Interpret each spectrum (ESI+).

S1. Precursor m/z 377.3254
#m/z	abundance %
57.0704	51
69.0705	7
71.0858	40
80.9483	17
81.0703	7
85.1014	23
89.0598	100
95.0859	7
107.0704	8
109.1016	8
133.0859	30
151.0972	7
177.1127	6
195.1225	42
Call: Tentatively 2-[2-[2-(2-tridecoxyethoxy)ethoxy]ethoxy]ethanol, CCCCCCCCCCCCCOCCOCCOCCOCCO or a related isomer (C21H44O5, [M+H]+). Class: Organooxygen compounds. Estimated probability 0.57. Elutes at 304 s.
Possible structures for C21H44O5 [M+H]+ (probability): 2-[2-[2-(2-tridecoxyethoxy)ethoxy]ethoxy]ethanol, CCCCCCCCCCCCCOCCOCCOCCOCCO: 57% | other: 43%
Fragment ions: 195.1225 = C8H19O5+ | 151.0972 = C6H15O4+ | 109.1016 = C8H13+ | 107.0704 = C4H11O3+ | 95.0859 = C7H11+ | 85.1014 = C6H13+ | 81.0703 = C6H9+ | 71.0858 = C5H11+ | 69.0705 = C5H9+ | 57.0704 = C4H9+

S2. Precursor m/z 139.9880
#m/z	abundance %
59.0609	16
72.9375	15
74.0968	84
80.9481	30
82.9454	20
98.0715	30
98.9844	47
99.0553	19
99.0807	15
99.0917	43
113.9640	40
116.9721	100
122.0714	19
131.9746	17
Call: Likely inorganic or metal-containing ion. A better scan would help confirm this. Estimated probability 0.78. Elutes at 307 s.

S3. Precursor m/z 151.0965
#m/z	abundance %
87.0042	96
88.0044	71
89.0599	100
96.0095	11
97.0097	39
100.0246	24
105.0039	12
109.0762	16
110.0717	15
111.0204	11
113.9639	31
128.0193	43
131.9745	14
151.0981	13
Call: [M+H]+ of C6H14O4, probably Triethylene glycol, OCCOCCOCCO. Some main peaks are unassigned, so the spectrum may be mixed. Elutes at 309 s.

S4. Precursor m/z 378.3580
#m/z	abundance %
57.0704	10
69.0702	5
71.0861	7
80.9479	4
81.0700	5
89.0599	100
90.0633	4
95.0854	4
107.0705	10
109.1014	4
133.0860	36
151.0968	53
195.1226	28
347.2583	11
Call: Tentative composition C21H48NO4+. Estimated probability 0.62. Elutes at 309 s.
Possible structures for C21H44O4 [M+NH4]+ (probability): 2-[2-(2-pentadecoxyethoxy)ethoxy]ethanol, CCCCCCCCCCCCCCCOCCOCCOCCO: 47% | other: 53%
Fragment ions: 151.0968 = C6H15O4+ | 107.0705 = C4H11O3+ | 95.0854 = C7H11+ | 81.0700 = C6H9+ | 71.0861 = C5H11+ | 69.0702 = C5H9+ | 57.0704 = C4H9+

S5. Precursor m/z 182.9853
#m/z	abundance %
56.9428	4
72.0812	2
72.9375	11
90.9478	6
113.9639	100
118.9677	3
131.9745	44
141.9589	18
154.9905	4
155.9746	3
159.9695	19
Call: Likely inorganic or metal-containing ion. Estimated probability 0.80. Elutes at 309 s.

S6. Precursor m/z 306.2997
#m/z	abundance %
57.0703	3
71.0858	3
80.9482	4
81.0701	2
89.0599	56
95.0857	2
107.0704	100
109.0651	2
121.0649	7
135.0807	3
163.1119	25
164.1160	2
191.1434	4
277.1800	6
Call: C17H40NO3+; most likely C17H36O3 as [M+NH4]+. No structure assigned. Estimated probability 0.72. Elutes at 310 s.
Possible structures for C17H36O3 [M+NH4]+ (probability): 2-(2-tridecoxyethoxy)ethanol, CCCCCCCCCCCCCOCCOCCO: 39% | other: 61%
Fragment ions: 107.0704 = C4H11O3+

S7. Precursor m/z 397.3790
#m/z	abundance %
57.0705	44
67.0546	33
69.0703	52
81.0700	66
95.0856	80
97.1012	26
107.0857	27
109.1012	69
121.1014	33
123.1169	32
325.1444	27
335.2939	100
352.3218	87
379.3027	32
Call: Precursor loses C2H7N to 352.3218. By mass alone: 123.1169 C9H15+, 121.1014 C9H13+, 109.1012 C8H13+, 107.0857 C8H11+, 97.1012 C7H13+, 95.0856 C7H11+, 81.0700 C6H9+, 69.0703 C5H9+, 67.0546 C5H7+, 57.0705 C4H9+. Formula candidates: C24H49N2O2+, score 0.11. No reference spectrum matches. Elutes at 310 s.

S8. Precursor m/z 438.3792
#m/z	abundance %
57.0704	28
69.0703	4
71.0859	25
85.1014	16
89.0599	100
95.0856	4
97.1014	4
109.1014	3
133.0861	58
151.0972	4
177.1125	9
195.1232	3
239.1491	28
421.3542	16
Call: C23H52NO6+; most likely C23H48O6 as [M+NH4]+. No structure assigned. Estimated probability 0.89. Elutes at 312 s.
Possible structures for C23H48O6 [M+NH4]+ (probability): 2-[2-[2-[2-(2-tridecoxyethoxy)ethoxy]ethoxy]ethoxy]ethanol, CCCCCCCCCCCCCOCCOCCOCCOCCOCCO: 30% | CCCCCCCCCCCC(C)OCCOCCOCCOCCOCCO (in silico): 7% | other: 63%
Fragment ions: 421.3542 = C23H49O6+ (loss of NH3) | 239.1491 = C10H23O6+ | 151.0972 = C6H15O4+ | 85.1014 = C6H13+ | 71.0859 = C5H11+ | 57.0704 = C4H9+

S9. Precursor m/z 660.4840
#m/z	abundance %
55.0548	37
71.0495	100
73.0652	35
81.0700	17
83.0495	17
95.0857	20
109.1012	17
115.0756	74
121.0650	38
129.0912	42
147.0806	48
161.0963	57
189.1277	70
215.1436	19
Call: Formula candidates: C39H66NO7+, score 0.52. Assuming C39H66NO7+: peaks explained: 215.1436 C15H19O+, 189.1277 C13H17O+, 161.0963 C11H13O+, 147.0806 C10H11O+, 129.0912 C7H13O2+, 121.0650 C8H9O+, 115.0756 C6H11O2+, 109.1012 C8H13+, 95.0857 C7H11+, 83.0495 C5H7O+, 81.0700 C6H9+, 73.0652 C4H9O+, 71.0495 C4H7O+, 55.0548 C4H7+. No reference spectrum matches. Elutes at 312 s.

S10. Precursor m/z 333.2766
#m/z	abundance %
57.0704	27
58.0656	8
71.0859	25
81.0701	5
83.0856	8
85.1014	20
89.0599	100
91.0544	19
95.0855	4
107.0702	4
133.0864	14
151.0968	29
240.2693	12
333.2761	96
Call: C20H38NaO2+; most likely C20H38O2 as [M+Na]+. No structure assigned. This ion alone may not settle the call. Estimated probability 0.79. Elutes at 313 s.
Fragment ions: 333.2761 = precursor | 91.0544 = C7H7+ | 85.1014 = C6H13+ | 83.0856 = C6H11+ | 81.0701 = C6H9+ | 71.0859 = C5H11+ | 57.0704 = C4H9+

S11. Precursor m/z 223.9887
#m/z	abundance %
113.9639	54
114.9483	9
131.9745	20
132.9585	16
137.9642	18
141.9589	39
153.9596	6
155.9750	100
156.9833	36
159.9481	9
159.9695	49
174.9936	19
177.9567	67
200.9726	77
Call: Likely inorganic or metal-containing ion. Estimated probability 0.80. Elutes at 314 s.

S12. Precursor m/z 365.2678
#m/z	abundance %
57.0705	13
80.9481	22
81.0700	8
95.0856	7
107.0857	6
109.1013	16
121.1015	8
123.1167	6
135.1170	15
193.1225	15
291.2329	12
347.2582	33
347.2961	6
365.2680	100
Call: Tentative composition C22H37O4+. Estimated probability 0.83. Elutes at 315 s.
Possible structures for C22H36O4 [M+H]+ (probability): 2-[(Z)-hexadec-10-enoyl]-3,4-dihydroxycyclohex-2-en-1-one, CCCCCC=CCCCCCCCCC(=O)C1=C(O)C(O)CCC1=O: 11% | other: 89%
Fragment ions: 365.2680 = precursor | 347.2582 = C22H35O3+ (loss of H2O) | 291.2329 = C19H31O2+ (loss of C3H6O2) | 193.1225 = C12H17O2+ | 135.1170 = C10H15+ | 123.1167 = C9H15+ | 121.1015 = C9H13+ | 109.1013 = C8H13+ | 107.0857 = C8H11+ | 95.0856 = C7H11+ | 81.0700 = C6H9+ | 57.0705 = C4H9+

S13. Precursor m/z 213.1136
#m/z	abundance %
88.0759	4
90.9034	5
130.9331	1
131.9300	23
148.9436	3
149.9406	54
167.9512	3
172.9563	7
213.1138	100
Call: Likely inorganic or metal-containing ion. Estimated probability 0.80. Elutes at 315 s.

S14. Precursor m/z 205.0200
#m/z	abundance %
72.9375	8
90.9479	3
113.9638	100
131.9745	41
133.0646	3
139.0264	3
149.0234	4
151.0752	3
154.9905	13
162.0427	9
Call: Likely inorganic or metal-containing ion. Estimated probability 0.80. Elutes at 315 s.

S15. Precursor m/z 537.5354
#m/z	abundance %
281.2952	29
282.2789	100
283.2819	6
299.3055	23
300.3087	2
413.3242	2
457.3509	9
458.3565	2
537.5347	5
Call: Tentatively N-[2-(hexadecanoylamino)ethyl]hexadecanamide, CCCCCCCCCCCCCCCC(=O)NCCNC(=O)CCCCCCCCCCCCCCC or a related isomer (C34H68N2O2, [M+H]+). Estimated probability 0.68. Elutes at 316 s.
Possible structures for C34H68N2O2 [M+H]+ (probability): N-[2-(hexadecanoylamino)ethyl]hexadecanamide, CCCCCCCCCCCCCCCC(=O)NCCNC(=O)CCCCCCCCCCCCCCC: 68% | other: 32%
Fragment ions: 537.5347 = precursor | 299.3055 = C18H39N2O+ | 282.2789 = C18H36NO+ | 281.2952 = C18H37N2+

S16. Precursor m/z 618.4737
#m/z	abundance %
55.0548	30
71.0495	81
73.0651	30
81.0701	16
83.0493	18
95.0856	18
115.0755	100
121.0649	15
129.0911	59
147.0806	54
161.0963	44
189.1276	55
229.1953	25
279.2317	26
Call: Tentative composition C37H64NO6+. Estimated probability 0.63. Elutes at 316 s.
Fragment ions: 279.2317 = C18H31O2+ | 229.1953 = C17H25+ | 189.1276 = C13H17O+ | 161.0963 = C11H13O+ | 147.0806 = C10H11O+ | 129.0911 = C7H13O2+ | 121.0649 = C8H9O+ | 115.0755 = C6H11O2+ | 95.0856 = C7H11+ | 83.0493 = C5H7O+ | 81.0701 = C6H9+ | 73.0651 = C4H9O+ | 71.0495 = C4H7O+ | 55.0548 = C4H7+

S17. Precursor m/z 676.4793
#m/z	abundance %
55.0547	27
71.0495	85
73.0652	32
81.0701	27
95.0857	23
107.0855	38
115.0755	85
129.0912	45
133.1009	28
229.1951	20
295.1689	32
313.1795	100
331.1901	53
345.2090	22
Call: By mass alone: 133.1009 C10H13+, 107.0855 C8H11+, 95.0857 C7H11+, 81.0701 C6H9+, 55.0547 C4H7+. Formula candidates: C39H66NO8+, score 0.38. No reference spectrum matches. Elutes at 319 s.

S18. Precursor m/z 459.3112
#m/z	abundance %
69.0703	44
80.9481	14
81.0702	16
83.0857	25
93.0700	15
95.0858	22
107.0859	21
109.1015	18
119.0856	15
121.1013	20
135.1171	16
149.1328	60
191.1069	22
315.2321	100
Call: Tentatively Chaxine B, CC(C)C(C)C=CC(C)C1CCC2C(=CC(=O)OC3(C)CCC(O)CC3=O)C(=O)CCC21C or a related isomer (C28H42O5, [M+H]+). Estimated probability 0.51. Elutes at 319 s.
Possible structures for C28H42O5 [M+H]+ (probability): Chaxine B, CC(C)C(C)C=CC(C)C1CCC2C(=CC(=O)OC3(C)CCC(O)CC3=O)C(=O)CCC21C: 41% | CC(C)C(C)C=CC(C)C1CCC2C(=CC(=O)OC3CCC(C)(O)C(=O)C3)C(=O)CCC21C: 16% | other: 43%
Fragment ions: 315.2321 = C21H31O2+ | 191.1069 = C12H15O2+ | 149.1328 = C11H17+ | 135.1171 = C10H15+ | 121.1013 = C9H13+ | 119.0856 = C9H11+ | 109.1015 = C8H13+ | 107.0859 = C8H11+ | 95.0858 = C7H11+ | 93.0700 = C7H9+ | 83.0857 = C6H11+ | 81.0702 = C6H9+ | 69.0703 = C5H9+

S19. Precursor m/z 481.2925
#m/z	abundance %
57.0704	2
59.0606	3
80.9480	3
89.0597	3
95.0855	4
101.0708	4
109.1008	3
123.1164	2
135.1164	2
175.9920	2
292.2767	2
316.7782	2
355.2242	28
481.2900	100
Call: C28H42NaO5+; most likely C28H42O5 as [M+Na]+. No structure assigned. Estimated probability 0.86. Elutes at 320 s.
Fragment ions: 481.2900 = precursor | 355.2242 = C21H32NaO3+ | 135.1164 = C10H15+ | 123.1164 = C9H15+ | 109.1008 = C8H13+ | 95.0855 = C7H11+ | 57.0704 = C4H9+

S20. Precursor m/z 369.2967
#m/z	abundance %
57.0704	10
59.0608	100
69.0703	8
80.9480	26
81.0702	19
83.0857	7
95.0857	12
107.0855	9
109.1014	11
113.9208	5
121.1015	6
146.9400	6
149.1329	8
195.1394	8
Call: Tentative composition C20H42NaO4+. This ion alone may not settle the call. Some main peaks are unassigned, so the spectrum may be mixed. Elutes at 321 s.

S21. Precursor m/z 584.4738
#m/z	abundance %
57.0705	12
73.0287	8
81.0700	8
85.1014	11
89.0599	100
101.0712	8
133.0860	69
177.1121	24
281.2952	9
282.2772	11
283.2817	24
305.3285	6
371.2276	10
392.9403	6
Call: Tentatively CCCCCCCCCCCCCCOCCOCCOCCOCCOCCOCCOCCOCCO or a related isomer (C30H62O9, [M+NH4]+). Estimated probability 0.54. Elutes at 321 s.
Possible structures for C30H62O9 [M+NH4]+ (probability): CCCCCCCCCCCCCCOCCOCCOCCOCCOCCOCCOCCOCCO: 54% | CCCCCCCCCCCCOCC(C)OCC(C)OCCOCCOCCOCCOCCOCCO: 6% | other: 40%
Fragment ions: 371.2276 = C16H35O9+ | 177.1121 = C8H17O4+ | 133.0860 = C6H13O3+ | 89.0599 = C4H9O2+ | 85.1014 = C6H13+ | 81.0700 = C6H9+ | 73.0287 = C3H5O2+ | 57.0705 = C4H9+

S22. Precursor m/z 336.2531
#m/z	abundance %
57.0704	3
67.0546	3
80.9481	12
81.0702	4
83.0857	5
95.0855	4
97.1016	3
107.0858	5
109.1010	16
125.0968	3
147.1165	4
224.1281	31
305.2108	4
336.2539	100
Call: Tentative composition C20H34NO3+. Estimated probability 0.70. Elutes at 321 s.
Fragment ions: 336.2539 = precursor | 305.2108 = C19H29O3+ (loss of CH5N) | 224.1281 = C12H18NO3+ | 147.1165 = C11H15+ | 125.0968 = C8H13O+ | 109.1010 = C8H13+ | 107.0858 = C8H11+ | 97.1016 = C7H13+ | 95.0855 = C7H11+ | 83.0857 = C6H11+ | 81.0702 = C6H9+ | 67.0546 = C5H7+ | 57.0704 = C4H9+

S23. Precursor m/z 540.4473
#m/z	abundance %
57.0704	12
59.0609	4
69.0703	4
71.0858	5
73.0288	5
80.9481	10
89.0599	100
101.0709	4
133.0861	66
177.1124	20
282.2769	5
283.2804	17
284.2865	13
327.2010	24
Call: Tentatively CCCCCCCCCCCCCCOCCOCCOCCOCCOCCOCCOCCO or a related isomer (C28H58O8, [M+NH4]+). Estimated probability 0.58. Elutes at 322 s.
Possible structures for C28H58O8 [M+NH4]+ (probability): CCCCCCCCCCCCCCOCCOCCOCCOCCOCCOCCOCCO: 58% | other: 42%
Fragment ions: 327.2010 = C14H31O8+ | 73.0288 = C3H5O2+ | 71.0858 = C5H11+ | 57.0704 = C4H9+

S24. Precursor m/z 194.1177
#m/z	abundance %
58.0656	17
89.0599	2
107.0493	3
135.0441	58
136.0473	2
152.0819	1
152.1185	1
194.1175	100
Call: C11H16NO2+; most likely C11H16NO2 as [M]+. No structure assigned. Estimated probability 0.88. Elutes at 322 s.
Possible structures for C11H16NO2 [M]+ (probability): (4-carboxyphenyl)methyl-trimethylazanium, C[N+](C)(C)Cc1ccc(C(=O)O)cc1: 57% | (3-carboxyphenyl)methyl-trimethylazanium, C[N+](C)(C)Cc1cccc(C(=O)O)c1: 6% | other: 37%
Fragment ions: 194.1175 = precursor | 135.0441 = C8H7O2+ (loss of C3H9N) | 107.0493 = C7H7O+ (loss of C4H9NO) | 58.0656 = C3H8N+

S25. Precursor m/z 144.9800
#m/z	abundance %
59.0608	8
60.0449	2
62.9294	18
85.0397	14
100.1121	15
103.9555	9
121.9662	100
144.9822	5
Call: Likely inorganic or metal-containing ion. A better scan would help confirm this. Estimated probability 0.71. Elutes at 323 s.

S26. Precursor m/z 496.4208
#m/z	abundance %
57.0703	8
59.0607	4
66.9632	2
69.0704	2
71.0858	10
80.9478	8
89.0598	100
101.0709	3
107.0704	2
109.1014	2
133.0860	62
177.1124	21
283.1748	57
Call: C26H58NO7+; most likely C26H54O7 as [M+NH4]+. No structure assigned. Estimated probability 0.89. Elutes at 323 s.
Possible structures for C26H54O7 [M+NH4]+ (probability): 3,6,9,12,15,18-Hexaoxadotriacontan-1-ol, CCCCCCCCCCCCCCOCCOCCOCCOCCOCCOCCO: 30% | CCCCCCCCCCCCC(C)OCCOCCOCCOCCOCCOCCO (in silico): 7% | other: 63%
Fragment ions: 283.1748 = C12H27O7+ | 71.0858 = C5H11+ | 57.0703 = C4H9+

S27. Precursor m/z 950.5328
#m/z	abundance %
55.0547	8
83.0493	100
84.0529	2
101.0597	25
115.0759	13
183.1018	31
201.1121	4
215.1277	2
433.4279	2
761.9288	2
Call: By mass alone: 115.0759 C6H11O2+, 55.0547 C4H7+. Formula: undetermined. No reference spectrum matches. Elutes at 323 s.

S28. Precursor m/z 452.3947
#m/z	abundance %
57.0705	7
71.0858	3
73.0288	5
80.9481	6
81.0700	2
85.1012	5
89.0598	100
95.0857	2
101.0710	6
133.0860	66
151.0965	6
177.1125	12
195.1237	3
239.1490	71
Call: Tentatively CCCCCCCCCCCCCCOCCOCCOCCOCCOCCO or a related isomer (C24H50O6, [M+NH4]+). Estimated probability 0.52. Elutes at 323 s.
Possible structures for C24H50O6 [M+NH4]+ (probability): CCCCCCCCCCCCCCOCCOCCOCCOCCOCCO: 52% | other: 48%
Fragment ions: 239.1490 = C10H23O6+ | 151.0965 = C6H15O4+ | 85.1012 = C6H13+ | 73.0288 = C3H5O2+ | 57.0705 = C4H9+

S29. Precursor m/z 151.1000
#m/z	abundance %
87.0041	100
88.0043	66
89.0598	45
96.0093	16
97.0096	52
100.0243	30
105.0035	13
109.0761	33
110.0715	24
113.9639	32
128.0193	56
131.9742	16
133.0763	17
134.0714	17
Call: Formula: undetermined. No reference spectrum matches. Elutes at 324 s.

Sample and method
Source given for the study: environmental samples
Instrument: Q Exactive
Preparation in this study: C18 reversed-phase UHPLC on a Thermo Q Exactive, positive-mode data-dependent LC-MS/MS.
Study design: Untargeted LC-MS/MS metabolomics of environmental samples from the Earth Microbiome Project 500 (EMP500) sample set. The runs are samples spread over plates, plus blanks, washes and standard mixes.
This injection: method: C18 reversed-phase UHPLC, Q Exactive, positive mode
Project: EMP 500 Metabolomics
